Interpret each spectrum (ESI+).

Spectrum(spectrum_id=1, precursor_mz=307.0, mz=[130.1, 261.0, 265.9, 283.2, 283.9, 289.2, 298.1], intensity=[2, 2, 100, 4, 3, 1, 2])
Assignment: Reads as inorganic or metal-containing ion. Eluted at 14.3 min. CE 35.

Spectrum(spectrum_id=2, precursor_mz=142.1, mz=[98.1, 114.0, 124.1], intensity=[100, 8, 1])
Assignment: Ion formula probably C6H12N3O+. This scan alone may not settle the call. The spectrum may be mixed. Eluted at 14.3 min. CE 35.

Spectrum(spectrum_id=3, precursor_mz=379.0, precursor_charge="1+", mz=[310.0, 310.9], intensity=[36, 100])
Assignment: Reads as inorganic or metal-containing ion. This scan alone may not settle the call. Eluted at 14.3 min. CE 35.

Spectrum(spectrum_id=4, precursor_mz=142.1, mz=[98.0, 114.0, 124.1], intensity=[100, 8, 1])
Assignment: Ion formula probably C6H12N3O+. This scan alone may not settle the call. Eluted at 14.3 min. CE 35.

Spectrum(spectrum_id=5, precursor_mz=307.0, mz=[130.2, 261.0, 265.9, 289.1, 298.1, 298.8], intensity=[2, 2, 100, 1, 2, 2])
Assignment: Reads as inorganic or metal-containing ion. Eluted at 14.3 min. CE 35.

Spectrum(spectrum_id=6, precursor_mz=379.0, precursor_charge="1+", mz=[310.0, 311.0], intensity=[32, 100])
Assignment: Reads as inorganic or metal-containing ion. This scan alone may not settle the call. Eluted at 14.3 min. CE 35.

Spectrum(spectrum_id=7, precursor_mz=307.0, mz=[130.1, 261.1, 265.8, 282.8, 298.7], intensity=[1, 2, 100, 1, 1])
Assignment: Reads as inorganic or metal-containing ion. Eluted at 14.4 min. CE 35.

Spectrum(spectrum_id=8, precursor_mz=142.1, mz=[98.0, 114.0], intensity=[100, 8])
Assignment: Ion formula probably C6H12N3O+. This scan alone may not settle the call. Eluted at 14.4 min. CE 35.

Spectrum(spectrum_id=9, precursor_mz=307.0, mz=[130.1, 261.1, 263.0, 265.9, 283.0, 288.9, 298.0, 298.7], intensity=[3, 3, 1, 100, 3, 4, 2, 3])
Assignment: Reads as inorganic or metal-containing ion. Eluted at 14.4 min. CE 35.

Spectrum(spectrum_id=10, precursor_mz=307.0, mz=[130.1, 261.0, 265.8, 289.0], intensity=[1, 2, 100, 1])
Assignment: Reads as inorganic or metal-containing ion. Eluted at 14.4 min. CE 35.

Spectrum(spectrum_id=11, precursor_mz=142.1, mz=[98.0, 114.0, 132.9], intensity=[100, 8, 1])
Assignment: Ion formula probably C6H12N3O+. This scan alone may not settle the call. Eluted at 14.4 min. CE 35.

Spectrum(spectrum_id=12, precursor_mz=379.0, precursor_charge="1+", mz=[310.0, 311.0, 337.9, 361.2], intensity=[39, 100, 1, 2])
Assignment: Reads as inorganic or metal-containing ion. This scan alone may not settle the call. Eluted at 14.5 min. CE 35.

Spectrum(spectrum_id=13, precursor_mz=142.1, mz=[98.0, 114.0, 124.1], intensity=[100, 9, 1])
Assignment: Ion formula probably C6H12N3O+. This scan alone may not settle the call. Eluted at 14.5 min. CE 35.

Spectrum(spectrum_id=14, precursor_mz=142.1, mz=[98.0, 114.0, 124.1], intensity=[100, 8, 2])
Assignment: Ion formula probably C6H12N3O+. This scan alone may not settle the call. Eluted at 14.5 min. CE 35.

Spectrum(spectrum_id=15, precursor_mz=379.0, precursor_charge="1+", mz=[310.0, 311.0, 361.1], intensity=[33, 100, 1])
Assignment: Reads as inorganic or metal-containing ion. This scan alone may not settle the call. Eluted at 14.5 min. CE 35.

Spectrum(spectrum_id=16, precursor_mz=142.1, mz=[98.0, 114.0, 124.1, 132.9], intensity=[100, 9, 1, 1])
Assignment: Ion formula probably C6H12N3O+. This scan alone may not settle the call. Eluted at 14.6 min. CE 35.

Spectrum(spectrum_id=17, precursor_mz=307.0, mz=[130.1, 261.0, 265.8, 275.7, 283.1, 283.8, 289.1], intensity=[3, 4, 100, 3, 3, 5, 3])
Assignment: Reads as inorganic or metal-containing ion. Eluted at 14.6 min. CE 35.

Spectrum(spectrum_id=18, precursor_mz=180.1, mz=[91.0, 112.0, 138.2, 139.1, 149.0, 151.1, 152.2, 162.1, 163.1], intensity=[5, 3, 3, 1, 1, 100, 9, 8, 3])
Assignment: Ion formula probably C10H14NO2+. Eluted at 14.6 min. CE 35.

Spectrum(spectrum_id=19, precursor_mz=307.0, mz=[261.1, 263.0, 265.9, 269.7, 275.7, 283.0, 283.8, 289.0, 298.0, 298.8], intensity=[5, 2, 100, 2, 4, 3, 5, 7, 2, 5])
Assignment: Reads as inorganic or metal-containing ion. Eluted at 14.6 min. CE 35.

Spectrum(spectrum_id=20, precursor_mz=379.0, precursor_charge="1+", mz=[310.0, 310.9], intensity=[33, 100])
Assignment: Reads as inorganic or metal-containing ion. This scan alone may not settle the call. Eluted at 14.7 min. CE 35.

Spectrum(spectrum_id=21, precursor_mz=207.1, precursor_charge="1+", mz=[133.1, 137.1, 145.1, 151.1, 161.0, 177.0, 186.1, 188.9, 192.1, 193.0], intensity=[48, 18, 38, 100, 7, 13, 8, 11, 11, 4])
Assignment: The ion is C11H15N2O2+. This ion alone may not settle the call. Eluted at 14.7 min. CE 35.

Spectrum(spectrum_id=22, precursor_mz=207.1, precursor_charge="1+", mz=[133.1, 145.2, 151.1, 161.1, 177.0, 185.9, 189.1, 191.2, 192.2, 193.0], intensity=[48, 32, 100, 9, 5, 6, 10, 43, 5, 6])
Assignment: The ion is C11H15N2O2+. This ion alone may not settle the call. Eluted at 14.7 min. CE 35.

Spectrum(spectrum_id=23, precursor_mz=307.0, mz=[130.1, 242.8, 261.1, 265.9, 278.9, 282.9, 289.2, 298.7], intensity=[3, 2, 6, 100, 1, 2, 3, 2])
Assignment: Reads as inorganic or metal-containing ion. Eluted at 14.7 min. CE 35.

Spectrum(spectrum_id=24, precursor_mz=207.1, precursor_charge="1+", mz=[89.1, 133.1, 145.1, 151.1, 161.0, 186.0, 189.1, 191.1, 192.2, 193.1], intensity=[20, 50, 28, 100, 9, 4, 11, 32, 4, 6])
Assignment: The ion is C11H15N2O2+. This ion alone may not settle the call. Eluted at 14.7 min. CE 35.

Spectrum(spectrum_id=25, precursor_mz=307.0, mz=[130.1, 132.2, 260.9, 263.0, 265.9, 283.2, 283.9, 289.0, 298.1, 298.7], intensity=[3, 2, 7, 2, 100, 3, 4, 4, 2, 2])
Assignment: Reads as inorganic or metal-containing ion. Eluted at 14.7 min. CE 35.

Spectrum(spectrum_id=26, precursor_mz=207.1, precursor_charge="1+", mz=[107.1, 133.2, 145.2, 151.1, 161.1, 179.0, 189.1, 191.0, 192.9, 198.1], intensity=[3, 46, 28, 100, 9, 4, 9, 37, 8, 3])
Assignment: Ion formula probably C11H15N2O2+. This ion alone may not settle the call. Eluted at 14.8 min. CE 35.

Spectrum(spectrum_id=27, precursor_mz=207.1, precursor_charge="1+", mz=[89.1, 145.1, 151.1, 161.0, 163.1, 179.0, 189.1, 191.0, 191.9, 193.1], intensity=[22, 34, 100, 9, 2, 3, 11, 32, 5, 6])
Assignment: [M+CH3CN+H]+ of C9H11NO2; best candidate, uncertain: Phenylalanine, NC(Cc1ccccc1)C(=O)O. This ion alone may not settle the call. Eluted at 14.8 min. CE 35.

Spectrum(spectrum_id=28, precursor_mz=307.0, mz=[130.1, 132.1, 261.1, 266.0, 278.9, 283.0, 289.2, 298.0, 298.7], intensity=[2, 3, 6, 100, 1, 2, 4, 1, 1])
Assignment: Reads as inorganic or metal-containing ion. Eluted at 14.8 min. CE 35.

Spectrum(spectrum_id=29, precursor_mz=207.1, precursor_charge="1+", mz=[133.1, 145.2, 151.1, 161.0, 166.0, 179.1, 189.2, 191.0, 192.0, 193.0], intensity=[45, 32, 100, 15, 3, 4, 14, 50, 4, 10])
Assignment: Ion formula probably C11H15N2O2+. This ion alone may not settle the call. Eluted at 14.8 min. CE 35.

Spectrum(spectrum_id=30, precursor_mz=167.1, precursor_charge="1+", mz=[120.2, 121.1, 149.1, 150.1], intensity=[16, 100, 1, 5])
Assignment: Ion formula probably C9H12NO2+. What was isolated is the M+1 isotope of that ion. The spectrum may be mixed. Eluted at 14.8 min. CE 35.

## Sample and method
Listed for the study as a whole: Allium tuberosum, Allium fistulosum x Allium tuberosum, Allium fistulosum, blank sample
Instrument: LTQ-FT (Thermo Fisher Scientific)
Run details: tissue: leaf; organism: Allium fistulosum; cultivar: Nissatonegi
Dataset: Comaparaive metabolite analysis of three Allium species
